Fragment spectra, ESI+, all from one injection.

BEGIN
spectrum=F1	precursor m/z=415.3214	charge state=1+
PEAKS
119.086(100) [C9H11+],
58.065(30),
69.070(21) [C5H9+],
415.324(20) [precursor],
312.171(19),
97.065(15) [C6H9O+],
397.312(11) [C27H41O2+ loss of H2O],
159.117(9) [C12H15+],
271.206(9) [C19H27O+ loss of C8H16O2],
199.145(9)
END
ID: Best ion formula, uncertain: C27H43O3+. Confidence 0.84. Retention time: 6.5 min.
Structure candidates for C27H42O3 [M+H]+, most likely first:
- Delta4-dafachronate, CC(CCCC(C)C1CCC2C3CCC4=CC(=O)CCC4(C)C3CCC12C)C(=O)O (0.07)
- C#CCCC1(C)C(O)CCC2C1CCC1(C)C2CC2OC3(CCC(C)CO3)C(C)C21 (0.03)
- not listed (0.90)

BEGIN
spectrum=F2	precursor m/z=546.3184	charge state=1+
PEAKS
546.320(100) [precursor],
119.086(14) [C9H11+],
146.982(12),
486.267(5),
115.039(4) [C5H7O3+],
134.045(4) [C4H8NO4+],
340.293(4),
86.096(3) [C5H12N+],
69.070(3) [C5H9+],
81.070(2) [C6H9+]
END
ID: Best ion formula, uncertain: C32H45NNaO5+. Another ion of the same compound would help confirm this. Confidence 0.88. Retention time: 6.5 min.

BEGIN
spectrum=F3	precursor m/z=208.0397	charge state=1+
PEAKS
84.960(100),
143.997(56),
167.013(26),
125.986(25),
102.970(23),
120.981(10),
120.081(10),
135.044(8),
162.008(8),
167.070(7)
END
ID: Likely calcium adduct ion: CaC7H10N3O2+. A better scan would help confirm this. Confidence 0.79. Retention time: 6.5 min.

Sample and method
Organism or sample type: Alternaria
MS platform: Q Exactive
Method: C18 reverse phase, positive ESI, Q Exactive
Material: fungal culture extract
Time: 3 weeks
Extract: ethyl acetate
Study: Chemical and Genetic Fungal Diversity
